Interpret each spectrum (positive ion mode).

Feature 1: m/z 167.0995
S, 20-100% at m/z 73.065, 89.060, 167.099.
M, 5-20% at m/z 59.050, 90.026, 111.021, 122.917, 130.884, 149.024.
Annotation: Formula: undetermined. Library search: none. RT 739 s.

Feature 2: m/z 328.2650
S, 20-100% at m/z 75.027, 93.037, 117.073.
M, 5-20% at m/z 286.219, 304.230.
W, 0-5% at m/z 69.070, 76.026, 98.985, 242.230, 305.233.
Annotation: Mass differences fit C3H6 to 286.219. Formula candidates: C19H38NOS+ (score 0.29, explains 69%). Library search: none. RT 737 s.

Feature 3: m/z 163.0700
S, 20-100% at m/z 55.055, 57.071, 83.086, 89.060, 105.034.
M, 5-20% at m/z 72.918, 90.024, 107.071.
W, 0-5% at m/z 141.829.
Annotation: Fragments with one fitting formula: 107.071 C4H11O3+, 89.060 C4H9O2+. Commonly read as 89.060 (polyethylene glycol unit), though other structures fit. Formula: undetermined. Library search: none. RT 737 s.

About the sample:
The study covers: Bacteria, Fungi
Acquired on: Q Exactive Plus
Study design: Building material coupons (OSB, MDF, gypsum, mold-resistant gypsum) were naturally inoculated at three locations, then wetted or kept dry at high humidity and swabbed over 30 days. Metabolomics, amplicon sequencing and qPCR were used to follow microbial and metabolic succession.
Material: building material coupon swab
Setting: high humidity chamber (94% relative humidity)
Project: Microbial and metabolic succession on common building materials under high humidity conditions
